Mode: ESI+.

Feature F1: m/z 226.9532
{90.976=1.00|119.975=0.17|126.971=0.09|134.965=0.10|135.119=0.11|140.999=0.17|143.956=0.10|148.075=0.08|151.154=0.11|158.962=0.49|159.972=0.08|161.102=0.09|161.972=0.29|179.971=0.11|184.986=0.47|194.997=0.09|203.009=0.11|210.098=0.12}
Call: Likely inorganic or metal-containing ion. A better scan would help confirm this. Confidence 0.77. Observed at 823 s.

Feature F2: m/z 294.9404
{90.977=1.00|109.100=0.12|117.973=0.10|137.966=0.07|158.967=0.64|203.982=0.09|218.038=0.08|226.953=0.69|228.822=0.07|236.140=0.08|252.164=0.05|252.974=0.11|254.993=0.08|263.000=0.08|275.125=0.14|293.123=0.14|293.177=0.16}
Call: Probably not a sample metabolite as such: salt cluster ion, C4O4F6Na3+. Confidence 0.97. Observed at 841 s.

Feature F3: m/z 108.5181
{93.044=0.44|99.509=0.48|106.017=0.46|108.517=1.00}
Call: Likely inorganic or metal-containing ion. A better scan would help confirm this. Confidence 0.75. Observed at 842 s.

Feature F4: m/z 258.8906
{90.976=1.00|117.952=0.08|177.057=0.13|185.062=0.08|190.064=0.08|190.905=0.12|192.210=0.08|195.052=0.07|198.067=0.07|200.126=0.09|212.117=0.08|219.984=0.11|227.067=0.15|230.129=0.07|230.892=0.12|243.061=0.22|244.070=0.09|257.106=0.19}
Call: Probably not a sample metabolite as such: salt cluster ion, CH5O4Cl2Na3K+. A better scan would help confirm this. Confidence 0.92. Observed at 837 s.

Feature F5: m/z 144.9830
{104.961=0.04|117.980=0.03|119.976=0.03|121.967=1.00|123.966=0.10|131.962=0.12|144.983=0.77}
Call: Likely inorganic or metal-containing ion. Confidence 0.80. Observed at 827 s.

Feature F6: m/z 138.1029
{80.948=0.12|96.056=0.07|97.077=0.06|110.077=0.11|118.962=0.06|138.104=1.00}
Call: Tentative composition C7H12N3+. Observed at 835 s.

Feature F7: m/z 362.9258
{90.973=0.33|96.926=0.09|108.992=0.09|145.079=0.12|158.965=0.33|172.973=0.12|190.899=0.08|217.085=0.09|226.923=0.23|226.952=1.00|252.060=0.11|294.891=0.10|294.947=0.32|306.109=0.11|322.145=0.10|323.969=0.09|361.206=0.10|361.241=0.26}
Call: Likely inorganic or metal-containing ion. A better scan would help confirm this. Confidence 0.78. Observed at 843 s.

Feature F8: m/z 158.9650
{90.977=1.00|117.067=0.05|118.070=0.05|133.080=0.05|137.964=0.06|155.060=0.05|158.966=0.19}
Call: Probably not a sample metabolite as such: salt cluster ion, C2H2O4Na3+. A better scan would help confirm this. Confidence 0.91. Observed at 841 s.

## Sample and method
Organism or sample type: Citrus sinensis
Mass spectrometer: maXis 4G
Study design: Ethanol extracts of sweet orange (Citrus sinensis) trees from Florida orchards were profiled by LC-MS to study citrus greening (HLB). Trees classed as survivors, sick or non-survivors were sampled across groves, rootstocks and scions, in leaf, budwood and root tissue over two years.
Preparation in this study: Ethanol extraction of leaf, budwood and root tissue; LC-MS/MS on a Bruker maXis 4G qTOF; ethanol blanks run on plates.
Strain: Hamlin scion
Genotype: rootstock Swingle
Extract: ethanol
Setting: orchard grove
Disease rating: 3.5
Material: Budwood
Health: Sick
Project: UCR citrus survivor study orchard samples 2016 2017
